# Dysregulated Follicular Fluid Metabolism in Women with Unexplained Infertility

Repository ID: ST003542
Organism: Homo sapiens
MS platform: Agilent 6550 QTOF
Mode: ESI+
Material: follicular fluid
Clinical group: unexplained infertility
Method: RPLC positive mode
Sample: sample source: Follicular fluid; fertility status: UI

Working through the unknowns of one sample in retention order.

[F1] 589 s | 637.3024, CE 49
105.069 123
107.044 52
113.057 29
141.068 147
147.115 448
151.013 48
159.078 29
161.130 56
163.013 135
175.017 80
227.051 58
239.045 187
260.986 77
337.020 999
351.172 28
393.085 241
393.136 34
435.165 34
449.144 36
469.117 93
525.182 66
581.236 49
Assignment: Best ion formula, uncertain: C33H51O8P2+.

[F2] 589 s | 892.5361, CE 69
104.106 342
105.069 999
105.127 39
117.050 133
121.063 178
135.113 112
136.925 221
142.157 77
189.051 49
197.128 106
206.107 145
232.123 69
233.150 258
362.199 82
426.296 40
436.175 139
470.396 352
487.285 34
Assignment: Small ions: 105.069 C8H9+, 104.106 C5H14NO+.

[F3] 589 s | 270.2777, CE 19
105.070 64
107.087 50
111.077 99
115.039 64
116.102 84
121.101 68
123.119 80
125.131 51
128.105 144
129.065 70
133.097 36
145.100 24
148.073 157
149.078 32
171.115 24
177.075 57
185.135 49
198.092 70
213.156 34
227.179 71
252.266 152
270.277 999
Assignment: Best ion formula, uncertain: C17H36NO+.

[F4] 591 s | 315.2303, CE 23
107.085 78 "C8H11+"
109.065 999 "C7H9O+"
110.066 58
111.081 21
119.085 55 "C9H11+"
121.101 44 "C9H13+"
123.080 60 "C8H11O+"
125.093 27
137.096 33
143.083 26
145.102 32
147.115 40 "C11H15+"
149.096 23
159.116 46 "C12H15+"
161.132 24
163.115 37
175.148 32
177.124 28
187.148 45 "C14H19+"
239.171 35
297.217 35
315.229 149 "precursor"
Assignment: Tentatively progesterone, CC(=O)C1CCC2C3CCC4=CC(=O)CCC4(C)C3CCC12C (C21H30O2, [M+H]+). Likely class: Steroids and steroid derivatives. Confidence 0.58.
Ranked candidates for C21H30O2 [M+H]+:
  progesterone, CC(=O)C1CCC2C3CCC4=CC(=O)CCC4(C)C3CCC12C (0.58)
  C=C1CCC(O)CC1=CC=C1CCCC2(C)C(C(C)=O)CCC12 (0.08)
  CC(=O)C1CCC2C1CCC1(C)C2CCC2=CC(=O)CCC21C (0.07)
  CC(C)C12CCC3C(CCC4=CC(=O)CCC43C)C1CCC2=O (0.04)
  none of these (0.23)

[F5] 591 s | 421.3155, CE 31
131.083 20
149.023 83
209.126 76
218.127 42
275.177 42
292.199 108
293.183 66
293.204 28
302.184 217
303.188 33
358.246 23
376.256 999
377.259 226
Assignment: Ranked ion formulas (unconfirmed): C23H41N4O3+ (score 0.32, explains 43%). Losses from the precursor: C2H7N to 376.256.

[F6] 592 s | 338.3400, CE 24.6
100.075 999 "C5H10NO+"
107.085 351 "C8H11+"
109.100 118 "C8H13+"
111.081 215 "C7H11O+"
111.117 604 "C8H15+"
114.090 691 "C6H12NO+"
121.101 370 "C9H13+"
123.116 122 "C9H15+"
128.107 557
135.116 351 "C10H15+"
142.123 164
149.130 423
153.125 172
163.147 342 "C12H19+"
167.139 151
177.160 170
236.078 134
256.264 279
266.119 137
298.306 129
303.299 231
338.342 203 "precursor"
Assignment: C22H44NO+; most likely C22H43NO as [M+H]+. No structure assigned. Likely class: Fatty Acyls. This scan alone may not settle the call. Confidence 0.91.

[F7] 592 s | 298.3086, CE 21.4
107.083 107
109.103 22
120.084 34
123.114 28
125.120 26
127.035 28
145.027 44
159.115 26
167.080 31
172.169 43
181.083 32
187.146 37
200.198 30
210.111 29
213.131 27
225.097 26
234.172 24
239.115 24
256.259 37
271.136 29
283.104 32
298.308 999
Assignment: Best ion formula, uncertain: C19H40NO+.

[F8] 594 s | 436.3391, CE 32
107.086 48 "C8H11+"
109.100 23
123.116 36
133.066 35
148.980 27
149.023 999 "C8H5O3+"
150.026 23
156.974 30
163.142 33
178.105 27
196.073 60
201.164 40
203.181 22
216.152 36
217.192 28
218.132 39
225.066 42
319.197 29
376.260 23
377.238 33
377.262 38
387.323 24
Assignment: Best ion formula, uncertain: C26H46NO4+. Likely class: Benzene and substituted derivatives. Confidence 0.60.

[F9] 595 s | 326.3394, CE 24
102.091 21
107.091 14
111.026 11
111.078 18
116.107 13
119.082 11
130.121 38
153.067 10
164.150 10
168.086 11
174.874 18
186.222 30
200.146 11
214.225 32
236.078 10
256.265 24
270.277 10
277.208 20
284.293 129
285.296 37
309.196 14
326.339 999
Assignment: C21H44NO+; most likely C21H43NO as [M+H]+. No structure assigned.

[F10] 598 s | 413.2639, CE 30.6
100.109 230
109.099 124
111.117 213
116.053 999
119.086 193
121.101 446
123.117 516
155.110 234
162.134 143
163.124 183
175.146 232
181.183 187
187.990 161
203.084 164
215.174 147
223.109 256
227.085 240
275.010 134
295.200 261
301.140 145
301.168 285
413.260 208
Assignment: Best ion formula, uncertain: C24H38NaO4+. This scan alone may not settle the call.

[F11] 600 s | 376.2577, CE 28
124.085 24
125.069 55
126.053 43 "C6H8NO2+"
127.047 18
191.117 22 "C11H15N2O+"
208.145 24
209.129 170
210.112 33 "C11H16NO3+"
210.138 24
218.128 184 "C12H16N3O+"
219.116 57
260.148 27
275.173 104 "C16H23N2O2+"
276.178 20
292.200 255 "C16H26N3O2+"
293.184 144 "C16H25N2O3+"
294.188 49
302.184 505 "C17H24N3O2+"
303.188 65
343.221 48
358.248 30 "C21H32N3O2+"
376.258 999 "precursor"
Assignment: Tentatively CC(C)(C)C(=O)Nc1cc(NC(=O)C(C)(C)C)cc(NC(=O)C(C)(C)C)c1 (C21H33N3O3, [M+H]+). Likely class: Benzene and substituted derivatives. Confidence 0.51.
Ranked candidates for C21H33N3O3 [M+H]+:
  CC(C)(C)C(=O)Nc1cc(NC(=O)C(C)(C)C)cc(NC(=O)C(C)(C)C)c1 (0.51)
  none of these (0.49)

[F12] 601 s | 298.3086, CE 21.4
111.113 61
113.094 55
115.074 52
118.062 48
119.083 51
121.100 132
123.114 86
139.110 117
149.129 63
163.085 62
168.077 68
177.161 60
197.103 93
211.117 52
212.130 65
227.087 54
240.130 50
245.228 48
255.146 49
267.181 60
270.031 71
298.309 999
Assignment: Best ion formula, uncertain: C19H40NO+.

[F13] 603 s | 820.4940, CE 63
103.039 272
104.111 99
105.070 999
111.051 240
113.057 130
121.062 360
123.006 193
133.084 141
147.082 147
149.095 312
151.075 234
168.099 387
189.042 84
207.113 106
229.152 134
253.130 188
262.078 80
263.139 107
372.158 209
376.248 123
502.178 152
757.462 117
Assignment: Small ions: 105.070 C8H9+, 103.039 C4H7O3+.

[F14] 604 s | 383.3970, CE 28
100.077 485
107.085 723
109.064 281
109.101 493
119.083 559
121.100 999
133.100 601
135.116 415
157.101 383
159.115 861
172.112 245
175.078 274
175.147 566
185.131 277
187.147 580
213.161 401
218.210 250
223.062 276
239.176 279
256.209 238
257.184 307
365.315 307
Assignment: Ranked ion formulas (unconfirmed): C24H51N2O+ (score 0.39, explains 61%). Small ions: 159.115 C12H15+, 157.101 C12H13+, 135.116 C10H15+, 133.100 C10H13+, 121.100 C9H13+, 109.101 C8H13+, 107.085 C8H11+.

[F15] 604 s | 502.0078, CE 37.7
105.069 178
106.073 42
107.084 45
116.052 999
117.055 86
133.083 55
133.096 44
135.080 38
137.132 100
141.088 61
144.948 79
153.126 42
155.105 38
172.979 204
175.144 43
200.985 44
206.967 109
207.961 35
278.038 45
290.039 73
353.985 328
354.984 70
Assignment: Small ions: 137.132 C10H17+, 105.069 C8H9+.

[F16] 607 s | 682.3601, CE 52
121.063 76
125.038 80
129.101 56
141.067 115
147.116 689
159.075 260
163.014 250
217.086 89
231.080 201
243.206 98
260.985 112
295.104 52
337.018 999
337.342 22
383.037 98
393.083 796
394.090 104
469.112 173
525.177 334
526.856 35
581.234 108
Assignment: Small ions: 159.075 C6H11N2O3+, 147.116 C11H15+.

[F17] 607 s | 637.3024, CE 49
109.100 48 "C8H13+"
133.096 67
141.067 134 "C4H14O3P+"
147.116 637 "C11H15+"
151.013 54
161.131 56 "C12H17+"
163.014 196 "C5H8O4P+"
175.014 90 "C6H8O4P+"
189.161 45
227.041 75
227.174 52
231.075 71
239.047 120
260.992 85 "C5H11O8P2+"
283.113 50
337.021 999 "C11H15O8P2+"
383.037 71
393.082 230
469.116 138 "C21H27O8P2+"
525.175 189 "C25H35O8P2+"
581.237 94 "C29H43O8P2+"
601.989 43
Assignment: Best ion formula, uncertain: C33H51O8P2+. Confidence 0.70.
Ranked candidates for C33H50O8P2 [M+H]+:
  CC(C)(C)c1ccc(OP2(=O)OCC3(CO2)COP(=O)(Oc2ccc(C(C)(C)C)cc2C(C)(C)C)OC3)c(C(C)(C)C)c1 (0.26)
  CC(C)(C)c1cccc(C(C)(C)C)c1OP1(=O)OCC2(CO1)COP(=O)(Oc1c(C(C)(C)C)cccc1C(C)(C)C)OC2 (in silico) (0.07)
  none of these (0.67)

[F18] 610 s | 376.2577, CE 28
110.066 10
125.070 28 "C6H9N2O+"
126.053 32 "C6H8NO2+"
126.075 15
173.107 10
208.143 19 "C11H18N3O+"
209.127 159 "C11H17N2O2+"
210.109 29
218.127 76 "C12H16N3O+"
219.112 51 "C12H15N2O2+"
228.101 9
274.186 42
275.173 161 "C16H23N2O2+"
292.200 262 "C16H26N3O2+"
293.189 166
294.194 17
299.228 9
302.184 444 "C17H24N3O2+"
303.188 65
343.219 15
358.242 17
376.257 999 "precursor"
Assignment: Tentatively CC(C)(C)C(=O)Nc1cc(NC(=O)C(C)(C)C)cc(NC(=O)C(C)(C)C)c1 (C21H33N3O3, [M+H]+). Confidence 0.52.
Ranked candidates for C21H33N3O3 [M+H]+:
  CC(C)(C)C(=O)Nc1cc(NC(=O)C(C)(C)C)cc(NC(=O)C(C)(C)C)c1 (0.52)
  none of these (0.48)

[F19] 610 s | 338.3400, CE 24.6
100.078 320
107.084 729
109.100 154 "C8H13+"
111.079 277 "C7H11O+"
111.115 999 "C8H15+"
114.091 537 "C6H12NO+"
115.110 215
121.099 327
122.103 127
123.094 123
125.095 235 "C8H13O+"
125.131 224 "C9H17+"
128.105 159
135.117 250 "C10H15+"
139.113 109
141.125 114
142.121 157 "C8H16NO+"
163.147 352 "C12H19+"
170.151 166
221.224 141 "C16H29+"
303.302 198 "C22H39+"
338.339 316 "precursor"
Assignment: Probably FA 22:1 amide, C22H43NO, as [M+H]+. This scan alone may not settle the call. Confidence 0.84.

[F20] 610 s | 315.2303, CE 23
107.085 49 "C8H11+"
109.064 999 "C7H9O+"
109.104 35
110.067 63
119.085 28
121.028 25
121.063 29
123.079 62 "C8H11O+"
133.103 33
143.093 28
145.101 33
147.112 28
149.129 37
159.114 43
163.111 70 "C11H15O+"
173.130 40
227.179 28
255.207 36
273.222 40
279.208 32
297.220 58 "C21H29O+"
315.229 101 "precursor"
Assignment: Tentatively progesterone, CC(=O)C1CCC2C3CCC4=CC(=O)CCC4(C)C3CCC12C (C21H30O2, [M+H]+). Likely class: Steroids and steroid derivatives. Confidence 0.58.
Ranked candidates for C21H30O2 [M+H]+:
  progesterone, CC(=O)C1CCC2C3CCC4=CC(=O)CCC4(C)C3CCC12C (0.58)
  C=C1CCC(O)CC1=CC=C1CCCC2(C)C(C(C)=O)CCC12 (0.08)
  CC(=O)C1CCC2C1CCC1(C)C2CCC2=CC(=O)CCC21C (0.07)
  CC(C)C12CCC3C(CCC4=CC(=O)CCC43C)C1CCC2=O (0.04)
  none of these (0.23)

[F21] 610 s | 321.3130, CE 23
107.087 132
109.100 999 "C8H13+"
111.117 372 "C8H15+"
121.100 289 "C9H13+"
123.114 390
125.131 93 "C9H17+"
135.115 475 "C10H15+"
137.132 370 "C10H17+"
139.109 114
147.111 85
149.134 416
165.159 137
180.111 82
181.195 88
195.172 72
212.136 148
217.084 110
235.164 90
250.026 95
263.105 74
303.321 146
321.311 151 "precursor"
Assignment: A weak lead: FOH 22:3, C22H40O, [M+H]+. Confidence 0.58.

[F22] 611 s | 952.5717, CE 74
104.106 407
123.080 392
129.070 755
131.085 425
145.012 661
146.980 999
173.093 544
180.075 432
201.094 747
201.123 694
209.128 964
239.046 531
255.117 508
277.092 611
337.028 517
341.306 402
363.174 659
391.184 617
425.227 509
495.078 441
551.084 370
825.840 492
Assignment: Small ions: 131.085 C10H11+, 129.070 C10H9+, 123.080 C8H11O+, 104.106 C5H14NO+.
